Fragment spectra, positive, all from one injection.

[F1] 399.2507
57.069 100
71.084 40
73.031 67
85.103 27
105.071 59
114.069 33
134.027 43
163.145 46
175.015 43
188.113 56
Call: Best ion formula, uncertain: C18H40O7P+. This scan alone may not settle the call. Some main peaks are unassigned, so the spectrum may be mixed. tR 221 s.

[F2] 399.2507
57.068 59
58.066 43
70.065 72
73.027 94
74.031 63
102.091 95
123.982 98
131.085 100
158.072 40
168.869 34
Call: Small ions: 131.085 C10H11+, 70.065 C4H8N+. Commonly read as 70.065 (proline immonium), though other structures fit. tR 222 s.

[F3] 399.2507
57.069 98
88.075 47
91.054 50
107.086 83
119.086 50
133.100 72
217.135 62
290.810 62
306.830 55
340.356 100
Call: Small ions: 133.100 C10H13+, 119.086 C9H11+, 107.086 C8H11+, 91.054 C7H7+, 88.075 C4H10NO+, 57.069 C4H9+. Commonly read as 91.054 (benzyl or tropylium), though other structures fit. tR 223 s.

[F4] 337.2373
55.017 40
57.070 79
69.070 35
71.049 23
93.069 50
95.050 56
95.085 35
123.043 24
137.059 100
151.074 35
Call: C20H33O4+; most likely C20H32O4 as [M+H]+. No structure assigned. tR 223 s.
Peaks:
  151.074: C9H11O2+
  137.059: C8H9O2+
  123.043: C7H7O2+
  95.085: C7H11+
  95.050: C6H7O+
  93.069: C7H9+
  71.049: C4H7O+
  69.070: C5H9+
  57.070: C4H9+

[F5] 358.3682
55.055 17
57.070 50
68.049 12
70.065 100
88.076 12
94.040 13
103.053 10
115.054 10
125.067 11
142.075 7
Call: Tentatively Stearyldiethanolamine, CCCCCCCCCCCCCCCCCCN(CCO)CCO or a related isomer (C22H47NO2, [M+H]+). tR 224 s.
Possible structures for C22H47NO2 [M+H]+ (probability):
  Stearyldiethanolamine, CCCCCCCCCCCCCCCCCCN(CCO)CCO 0.52
  not listed 0.48
Peaks:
  88.076: C4H10NO+
  70.065: C4H8N+
  68.049: C4H6N+
  57.070: C4H9+
  55.055: C4H7+

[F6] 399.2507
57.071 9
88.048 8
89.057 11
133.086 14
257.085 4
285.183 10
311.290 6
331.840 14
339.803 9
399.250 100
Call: Best ion formula, uncertain: C20H35N2O6+. This scan alone may not settle the call. tR 224 s.

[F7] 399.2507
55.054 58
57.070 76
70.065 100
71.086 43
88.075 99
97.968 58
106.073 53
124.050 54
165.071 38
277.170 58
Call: Small ions: 88.075 C4H10NO+, 71.086 C5H11+, 70.065 C4H8N+, 57.070 C4H9+, 55.054 C4H7+. Commonly read as 70.065 (proline immonium), though other structures fit. tR 224 s.

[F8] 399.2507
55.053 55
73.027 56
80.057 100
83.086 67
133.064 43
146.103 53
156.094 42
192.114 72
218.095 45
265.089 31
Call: Best ion formula, uncertain: C18H40O7P+. This scan alone may not settle the call. tR 224 s.

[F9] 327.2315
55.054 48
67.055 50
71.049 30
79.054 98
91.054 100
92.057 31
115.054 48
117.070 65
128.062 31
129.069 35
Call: C22H31O2+; most likely C22H30O2 as [M+H]+. No structure assigned. tR 225 s.
Peaks:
  129.069: C10H9+
  128.062: C10H8+•
  117.070: C9H9+
  115.054: C9H7+
  91.054: C7H7+
  79.054: C6H7+
  71.049: C4H7O+
  67.055: C5H7+
  55.054: C4H7+

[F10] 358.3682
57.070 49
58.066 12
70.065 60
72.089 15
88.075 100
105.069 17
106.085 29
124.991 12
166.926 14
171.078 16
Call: C22H48NO2+; most likely C22H47NO2 as [M+H]+. No structure assigned. tR 226 s.
Peaks:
  88.075: C4H10NO+
  70.065: C4H8N+
  58.066: C3H8N+
  57.070: C4H9+

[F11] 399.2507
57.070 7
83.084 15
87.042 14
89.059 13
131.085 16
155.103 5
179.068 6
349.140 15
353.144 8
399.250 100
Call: Best ion formula, uncertain: C18H40O7P+. This scan alone may not settle the call. tR 226 s.

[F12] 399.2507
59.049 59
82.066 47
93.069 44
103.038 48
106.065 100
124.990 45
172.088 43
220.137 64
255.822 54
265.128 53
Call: Best ion formula, uncertain: C18H40O7P+. This scan alone may not settle the call. Some main peaks are unassigned, so the spectrum may be mixed. tR 226 s.

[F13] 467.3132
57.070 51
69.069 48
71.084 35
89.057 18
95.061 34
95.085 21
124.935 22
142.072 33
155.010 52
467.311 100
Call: Small ions: 95.085 C7H11+, 95.061 C5H7N2+, 57.070 C4H9+. tR 226 s.

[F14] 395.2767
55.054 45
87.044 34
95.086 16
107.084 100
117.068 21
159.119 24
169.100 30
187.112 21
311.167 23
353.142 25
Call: Small ions: 87.044 C4H7O2+, 55.054 C4H7+. tR 227 s.

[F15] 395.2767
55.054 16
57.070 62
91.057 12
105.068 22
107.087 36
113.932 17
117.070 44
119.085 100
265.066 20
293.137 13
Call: Small ions: 119.085 C9H11+, 117.070 C9H9+, 57.070 C4H9+, 55.054 C4H7+. tR 227 s.

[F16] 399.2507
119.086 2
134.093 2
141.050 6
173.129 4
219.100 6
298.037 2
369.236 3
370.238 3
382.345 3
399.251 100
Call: Best ion formula, uncertain: C18H40O7P+. This scan alone may not settle the call. tR 227 s.

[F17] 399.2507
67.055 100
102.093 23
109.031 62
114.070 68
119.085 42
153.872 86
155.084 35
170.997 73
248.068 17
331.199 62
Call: Best ion formula, uncertain: C18H40O7P+. This scan alone may not settle the call. Some main peaks are unassigned, so the spectrum may be mixed. tR 228 s.

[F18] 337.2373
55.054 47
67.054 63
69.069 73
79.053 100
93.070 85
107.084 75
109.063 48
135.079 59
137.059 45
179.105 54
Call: Small ions: 93.070 C7H9+, 79.053 C6H7+, 69.069 C5H9+, 67.054 C5H7+, 55.054 C4H7+. tR 228 s.

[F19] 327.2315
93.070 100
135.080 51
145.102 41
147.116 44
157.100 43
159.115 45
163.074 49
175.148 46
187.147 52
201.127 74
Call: Composition C22H31O2+; not identified further. tR 229 s.

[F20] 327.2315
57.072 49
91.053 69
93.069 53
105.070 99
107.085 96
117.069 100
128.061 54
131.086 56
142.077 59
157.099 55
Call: Small ions: 131.086 C10H11+, 107.085 C8H11+, 105.070 C8H9+, 93.069 C7H9+. tR 229 s.

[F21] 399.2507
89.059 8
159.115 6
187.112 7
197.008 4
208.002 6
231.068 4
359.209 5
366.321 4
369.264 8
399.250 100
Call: Best ion formula, uncertain: C18H40O7P+. tR 229 s.

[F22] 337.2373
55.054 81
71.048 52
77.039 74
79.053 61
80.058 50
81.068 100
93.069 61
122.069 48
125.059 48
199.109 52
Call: Composition C20H33O4+; not identified further. tR 230 s.
Peaks:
  125.059: C7H9O2+
  93.069: C7H9+
  79.053: C6H7+
  77.039: C6H5+
  71.048: C4H7O+
  55.054: C4H7+

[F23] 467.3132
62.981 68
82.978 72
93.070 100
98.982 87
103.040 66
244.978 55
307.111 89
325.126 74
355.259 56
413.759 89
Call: Small ions: 93.070 C7H9+. tR 230 s.

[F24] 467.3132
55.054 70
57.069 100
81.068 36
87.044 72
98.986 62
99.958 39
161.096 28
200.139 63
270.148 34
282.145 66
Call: Small ions: 87.044 C4H7O2+, 55.054 C4H7+. tR 230 s.

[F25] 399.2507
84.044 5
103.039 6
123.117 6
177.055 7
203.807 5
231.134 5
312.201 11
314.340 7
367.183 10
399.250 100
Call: Best ion formula, uncertain: C18H40O7P+. This scan alone may not settle the call. tR 230 s.

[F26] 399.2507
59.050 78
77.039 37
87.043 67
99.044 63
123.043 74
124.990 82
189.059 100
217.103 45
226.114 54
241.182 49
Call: Best ion formula, uncertain: C18H40O7P+. This scan alone may not settle the call. tR 230 s.

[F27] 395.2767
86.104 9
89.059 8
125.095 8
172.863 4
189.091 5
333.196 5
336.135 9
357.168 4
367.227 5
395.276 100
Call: Small ions: 89.059 C4H9O2+. Commonly read as 89.059 (polyethylene glycol unit), though other structures fit. tR 231 s.

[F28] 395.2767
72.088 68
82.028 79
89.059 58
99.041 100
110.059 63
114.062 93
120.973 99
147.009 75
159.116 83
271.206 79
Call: Small ions: 89.059 C4H9O2+, 82.028 C4H4NO+. Commonly read as 89.059 (polyethylene glycol unit), though other structures fit. tR 231 s.

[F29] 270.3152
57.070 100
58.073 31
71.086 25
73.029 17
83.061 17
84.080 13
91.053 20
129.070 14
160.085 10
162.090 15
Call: Best ion formula, uncertain: C18H40N+. tR 232 s.

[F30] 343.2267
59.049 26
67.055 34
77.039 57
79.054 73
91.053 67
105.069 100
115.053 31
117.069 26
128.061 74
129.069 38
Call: C22H31O3+; most likely C22H30O3 as [M+H]+. No structure assigned. tR 233 s.
Peaks:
  129.069: C10H9+
  128.061: C10H8+•
  117.069: C9H9+
  105.069: C8H9+
  91.053: C7H7+
  79.054: C6H7+
  77.039: C6H5+
  67.055: C5H7+
  59.049: C3H7O+

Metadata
Source: Tunicata
Acquired on: 6545 Q-TOF LC/MS
Preparation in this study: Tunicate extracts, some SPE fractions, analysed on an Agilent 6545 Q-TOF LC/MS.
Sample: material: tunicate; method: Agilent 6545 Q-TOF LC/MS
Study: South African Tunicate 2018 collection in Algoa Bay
